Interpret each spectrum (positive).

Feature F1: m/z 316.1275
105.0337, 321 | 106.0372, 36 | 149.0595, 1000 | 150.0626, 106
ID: [M+H]+ of C18H18O5, probably Diethylene glycol dibenzoate, O=C(OCCOCCOC(=O)c1ccccc1)c1ccccc1. What was isolated is the M+1 isotope of that ion. Estimated probability 0.79. tR 237 s.

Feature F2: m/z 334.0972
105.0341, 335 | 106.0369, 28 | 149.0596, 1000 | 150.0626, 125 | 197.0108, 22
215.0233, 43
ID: Formula: undetermined. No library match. tR 246 s.

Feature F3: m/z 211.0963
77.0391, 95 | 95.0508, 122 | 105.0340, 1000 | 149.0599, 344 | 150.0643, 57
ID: [M+H]+ of C11H14O4; a weak lead is 2-(2-Hydroxyethoxy)ethyl benzoate, O=C(OCCOCCO)c1ccccc1 or something close to it. Estimated probability 0.52. tR 247 s.
Fragment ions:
  149.0599 C9H9O2+
  105.0340 C7H5O+
  95.0508 C6H7O+
  77.0391 C6H5+
Structure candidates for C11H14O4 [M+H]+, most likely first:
  2-(2-Hydroxyethoxy)ethyl benzoate, O=C(OCCOCCO)c1ccccc1 0.44
  none of these 0.56

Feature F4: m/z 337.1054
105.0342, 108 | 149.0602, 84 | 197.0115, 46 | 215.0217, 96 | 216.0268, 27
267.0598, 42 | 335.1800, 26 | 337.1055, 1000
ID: Ion formula C18H18NaO5+; adduct and structure open. Another ion of the same compound would help confirm this. tR 258 s.

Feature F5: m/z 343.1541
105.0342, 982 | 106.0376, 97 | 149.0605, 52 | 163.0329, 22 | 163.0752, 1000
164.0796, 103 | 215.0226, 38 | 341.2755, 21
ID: Tentatively Di(propylene glycol) dibenzoate, CC(COCC(C)OC(=O)c1ccccc1)OC(=O)c1ccccc1 (C20H22O5, [M+H]+). Estimated probability 0.61. tR 269 s.
Fragment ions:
  163.0752 C10H11O2+
  149.0605 C9H9O2+
  105.0342 C7H5O+
Structure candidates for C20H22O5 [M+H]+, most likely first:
  Di(propylene glycol) dibenzoate, CC(COCC(C)OC(=O)c1ccccc1)OC(=O)c1ccccc1 0.61
  2-(2-benzoyloxypropoxy)propyl benzoate, CC(COC(=O)c1ccccc1)OCC(C)OC(=O)c1ccccc1 0.11
  3-(3-benzoyloxypropoxy)propyl benzoate, O=C(OCCCOCCCOC(=O)c1ccccc1)c1ccccc1 0.10
  2-(1-benzoyloxypropan-2-yloxy)propyl benzoate, CC(COC(=O)c1ccccc1)OC(C)COC(=O)c1ccccc1 0.09
  none of these 0.09

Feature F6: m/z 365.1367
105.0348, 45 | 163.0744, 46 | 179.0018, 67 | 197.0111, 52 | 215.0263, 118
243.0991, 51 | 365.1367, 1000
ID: Ion formula C20H22NaO5+; adduct and structure open. tR 274 s.

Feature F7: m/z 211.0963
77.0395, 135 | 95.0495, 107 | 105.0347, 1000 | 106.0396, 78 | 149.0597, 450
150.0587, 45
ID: [M+H]+ of C11H14O4, probably 2-(2-Hydroxyethoxy)ethyl benzoate, O=C(OCCOCCO)c1ccccc1. Class: Benzene and substituted derivatives. Estimated probability 0.75. tR 283 s.
Fragment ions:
  149.0597 C9H9O2+ (*CCOC(=O)c1ccccc1)
  105.0347 C7H5O+ benzoyl
  95.0495 C6H7O+
  77.0395 C6H5+ phenyl
Structure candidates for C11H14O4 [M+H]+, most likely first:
  2-(2-Hydroxyethoxy)ethyl benzoate, O=C(OCCOCCO)c1ccccc1 0.75
  none of these 0.25

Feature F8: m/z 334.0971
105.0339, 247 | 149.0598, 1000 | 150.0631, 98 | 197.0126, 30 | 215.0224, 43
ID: Formula: undetermined. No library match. tR 284 s.

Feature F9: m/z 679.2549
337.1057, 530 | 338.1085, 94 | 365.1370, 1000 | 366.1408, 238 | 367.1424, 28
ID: Tentative formulas, best first: C40H39O10+, score 0.19. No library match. tR 297 s.

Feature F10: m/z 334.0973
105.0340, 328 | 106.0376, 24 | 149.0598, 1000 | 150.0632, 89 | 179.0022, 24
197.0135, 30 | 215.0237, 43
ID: Formula: undetermined. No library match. tR 305 s.

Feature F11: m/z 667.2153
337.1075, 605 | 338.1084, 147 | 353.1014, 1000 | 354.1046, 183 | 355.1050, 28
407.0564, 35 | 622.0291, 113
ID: Tentative formulas, best first: C38H35O11+, score 0.10. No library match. tR 309 s.

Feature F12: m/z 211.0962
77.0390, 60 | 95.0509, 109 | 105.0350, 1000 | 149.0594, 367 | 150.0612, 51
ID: [M+H]+ of C11H14O4; a weak lead is 2-(2-Hydroxyethoxy)ethyl benzoate, O=C(OCCOCCO)c1ccccc1 or something close to it. Class: Benzene and substituted derivatives. Estimated probability 0.52. tR 313 s.
Fragment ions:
  149.0594 C9H9O2+
  105.0350 C7H5O+
  95.0509 C6H7O+
  77.0390 C6H5+
Structure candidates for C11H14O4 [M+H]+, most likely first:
  2-(2-Hydroxyethoxy)ethyl benzoate, O=C(OCCOCCO)c1ccccc1 0.44
  none of these 0.56

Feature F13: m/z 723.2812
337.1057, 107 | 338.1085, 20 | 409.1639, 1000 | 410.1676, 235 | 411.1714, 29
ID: Tentative formulas, best first: C42H43O11+, score 0.16. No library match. tR 322 s.

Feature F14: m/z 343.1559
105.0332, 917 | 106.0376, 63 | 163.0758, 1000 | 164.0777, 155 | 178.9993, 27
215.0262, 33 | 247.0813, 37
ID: Tentatively Di(propylene glycol) dibenzoate, CC(COCC(C)OC(=O)c1ccccc1)OC(=O)c1ccccc1 (C20H22O5, [M+H]+). Estimated probability 0.61. tR 330 s.
Fragment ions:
  163.0758 C10H11O2+
  105.0332 C7H5O+
Structure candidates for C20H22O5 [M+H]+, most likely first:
  Di(propylene glycol) dibenzoate, CC(COCC(C)OC(=O)c1ccccc1)OC(=O)c1ccccc1 0.61
  2-(2-benzoyloxypropoxy)propyl benzoate, CC(COC(=O)c1ccccc1)OCC(C)OC(=O)c1ccccc1 0.11
  3-(3-benzoyloxypropoxy)propyl benzoate, O=C(OCCCOCCCOC(=O)c1ccccc1)c1ccccc1 0.10
  2-(1-benzoyloxypropan-2-yloxy)propyl benzoate, CC(COC(=O)c1ccccc1)OC(C)COC(=O)c1ccccc1 0.09
  none of these 0.09

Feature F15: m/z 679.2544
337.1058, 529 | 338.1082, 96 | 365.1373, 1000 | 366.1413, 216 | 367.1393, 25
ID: Tentative formulas, best first: C40H39O10+, score 0.15. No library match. tR 331 s.

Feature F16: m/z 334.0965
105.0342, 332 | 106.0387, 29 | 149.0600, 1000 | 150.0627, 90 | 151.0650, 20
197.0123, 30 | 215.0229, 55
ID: Formula: undetermined. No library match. tR 337 s.

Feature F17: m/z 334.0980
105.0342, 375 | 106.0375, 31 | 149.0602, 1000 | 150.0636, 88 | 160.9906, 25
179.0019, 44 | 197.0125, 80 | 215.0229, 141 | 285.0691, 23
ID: Formula: undetermined. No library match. tR 361 s.

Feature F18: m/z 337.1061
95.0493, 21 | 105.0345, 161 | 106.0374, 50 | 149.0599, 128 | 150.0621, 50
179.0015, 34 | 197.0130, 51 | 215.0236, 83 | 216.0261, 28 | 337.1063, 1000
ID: [M+Na]+ of C18H18O5, probably Diethylene glycol dibenzoate, O=C(OCCOCCOC(=O)c1ccccc1)c1ccccc1. tR 362 s.

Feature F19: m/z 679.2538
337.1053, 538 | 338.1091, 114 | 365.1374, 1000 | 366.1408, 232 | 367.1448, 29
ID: Tentative formulas, best first: C40H39O10+, score 0.13. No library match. tR 364 s.

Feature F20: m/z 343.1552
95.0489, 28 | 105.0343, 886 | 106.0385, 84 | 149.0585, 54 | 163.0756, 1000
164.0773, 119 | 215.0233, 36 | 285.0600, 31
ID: Tentatively Di(propylene glycol) dibenzoate, CC(COCC(C)OC(=O)c1ccccc1)OC(=O)c1ccccc1 (C20H22O5, [M+H]+). Class: Benzene and substituted derivatives. Estimated probability 0.61. tR 368 s.
Fragment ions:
  163.0756 C10H11O2+
  149.0585 C9H9O2+
  105.0343 C7H5O+
Structure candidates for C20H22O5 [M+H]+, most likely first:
  Di(propylene glycol) dibenzoate, CC(COCC(C)OC(=O)c1ccccc1)OC(=O)c1ccccc1 0.61
  2-(2-benzoyloxypropoxy)propyl benzoate, CC(COC(=O)c1ccccc1)OCC(C)OC(=O)c1ccccc1 0.11
  3-(3-benzoyloxypropoxy)propyl benzoate, O=C(OCCCOCCCOC(=O)c1ccccc1)c1ccccc1 0.10
  2-(1-benzoyloxypropan-2-yloxy)propyl benzoate, CC(COC(=O)c1ccccc1)OC(C)COC(=O)c1ccccc1 0.09
  none of these 0.09

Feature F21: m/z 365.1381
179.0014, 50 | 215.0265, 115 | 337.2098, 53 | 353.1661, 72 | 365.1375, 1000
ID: Ion formula probably C20H22NaO5+. A better scan would help confirm this. tR 370 s.

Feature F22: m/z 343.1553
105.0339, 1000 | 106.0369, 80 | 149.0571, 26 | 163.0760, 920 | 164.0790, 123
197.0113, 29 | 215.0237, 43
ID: Tentatively Di(propylene glycol) dibenzoate, CC(COCC(C)OC(=O)c1ccccc1)OC(=O)c1ccccc1 (C20H22O5, [M+H]+). Class: Benzene and substituted derivatives. Estimated probability 0.61. tR 403 s.
Fragment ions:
  163.0760 C10H11O2+
  105.0339 C7H5O+
Structure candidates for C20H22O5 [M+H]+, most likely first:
  Di(propylene glycol) dibenzoate, CC(COCC(C)OC(=O)c1ccccc1)OC(=O)c1ccccc1 0.61
  2-(2-benzoyloxypropoxy)propyl benzoate, CC(COC(=O)c1ccccc1)OCC(C)OC(=O)c1ccccc1 0.11
  3-(3-benzoyloxypropoxy)propyl benzoate, O=C(OCCCOCCCOC(=O)c1ccccc1)c1ccccc1 0.10
  2-(1-benzoyloxypropan-2-yloxy)propyl benzoate, CC(COC(=O)c1ccccc1)OC(C)COC(=O)c1ccccc1 0.09
  none of these 0.09

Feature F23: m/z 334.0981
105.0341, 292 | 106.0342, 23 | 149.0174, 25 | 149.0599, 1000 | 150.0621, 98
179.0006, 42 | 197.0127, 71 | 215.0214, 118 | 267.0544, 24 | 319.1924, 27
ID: Formula: undetermined. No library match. tR 410 s.

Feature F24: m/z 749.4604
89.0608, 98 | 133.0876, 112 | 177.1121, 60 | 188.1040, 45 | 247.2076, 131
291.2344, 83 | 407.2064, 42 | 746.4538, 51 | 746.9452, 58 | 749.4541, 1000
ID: Small ions: 89.0608 C4H9O2+. Formula: undetermined. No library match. tR 416 s.

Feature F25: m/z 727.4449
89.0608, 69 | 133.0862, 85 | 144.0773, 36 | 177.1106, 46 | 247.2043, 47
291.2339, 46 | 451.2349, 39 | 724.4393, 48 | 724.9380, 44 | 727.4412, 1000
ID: Small ions: 89.0608 C4H9O2+. Formula: undetermined. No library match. tR 417 s.

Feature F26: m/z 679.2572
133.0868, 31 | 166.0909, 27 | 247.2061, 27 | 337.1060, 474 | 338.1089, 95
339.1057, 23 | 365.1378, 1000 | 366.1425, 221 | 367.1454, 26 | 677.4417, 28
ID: Tentative formulas, best first: C33H43O15+, score 0.35; C31H44NaO15+, score 0.12. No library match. tR 419 s.

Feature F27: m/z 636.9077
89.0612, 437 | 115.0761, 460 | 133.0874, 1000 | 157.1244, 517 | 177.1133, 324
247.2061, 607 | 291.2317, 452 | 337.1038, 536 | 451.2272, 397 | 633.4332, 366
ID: Small ions: 157.1244 C9H17O2+, 89.0612 C4H9O2+. Formula: undetermined. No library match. tR 420 s.

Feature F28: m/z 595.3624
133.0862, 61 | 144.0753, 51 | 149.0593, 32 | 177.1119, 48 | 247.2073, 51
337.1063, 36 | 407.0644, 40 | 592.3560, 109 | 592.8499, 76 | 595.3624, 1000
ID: Small ions: 144.0753 C5H10N3O2+. Formula: undetermined. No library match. tR 421 s.

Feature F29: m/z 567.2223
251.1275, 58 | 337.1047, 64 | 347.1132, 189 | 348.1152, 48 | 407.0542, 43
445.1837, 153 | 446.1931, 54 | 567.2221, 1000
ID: [M+Na]+ of C29H36O10; a weak lead is 10-Deacetylbaccatin III, CC(=O)OC12COC1CC(O)C1(C)C(=O)C(O)C3=C(C)C(O)CC(O)(C(OC(=O)c4ccccc4)C21)C3(C)C or something close to it. A better scan would help confirm this. Estimated probability 0.50. tR 423 s.
Structure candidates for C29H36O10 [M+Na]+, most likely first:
  10-Deacetylbaccatin III, CC(=O)OC12COC1CC(O)C1(C)C(=O)C(O)C3=C(C)C(O)CC(O)(C(OC(=O)c4ccccc4)C21)C3(C)C 0.42
  C=C(C)C12OC3(C)OC1C1C(O)C(C)(O)C(O)C4(O)C(O)C(C)=CC4C1(O3)C(C)C2OC(=O)c1ccccc1 0.04
  none of these 0.54

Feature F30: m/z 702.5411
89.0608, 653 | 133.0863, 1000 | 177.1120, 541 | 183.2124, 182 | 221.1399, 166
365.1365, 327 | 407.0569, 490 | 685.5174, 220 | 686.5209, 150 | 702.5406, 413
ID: Ion formula probably C35H76NO12+. Estimated probability 0.63. tR 446 s.
Fragment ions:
  702.5406 C35H76NO12+ (precursor)
  685.5174 C35H73O12+
  221.1399 C10H21O5+
  183.2124 C13H27+
  177.1120 C8H17O4+
  133.0863 C6H13O3+
  89.0608 C4H9O2+
Structure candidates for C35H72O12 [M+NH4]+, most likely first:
  CCCCCCCCCCCCCOCCOCCOCCOCCOCCOCCOCCOCCOCCOCCOCCO 0.34
  CC(C)CCCCCCCCCCOCCOCCOCCOCCOCCOCCOCCOCCOCCOCCOCCO 0.04
  none of these 0.62

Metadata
Instrument: maXis
Study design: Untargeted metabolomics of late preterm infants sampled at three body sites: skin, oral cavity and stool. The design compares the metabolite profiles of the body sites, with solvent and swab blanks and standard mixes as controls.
Run type: blank
Method: C18 RP-UPLC maXis Impact positive mode
Accession: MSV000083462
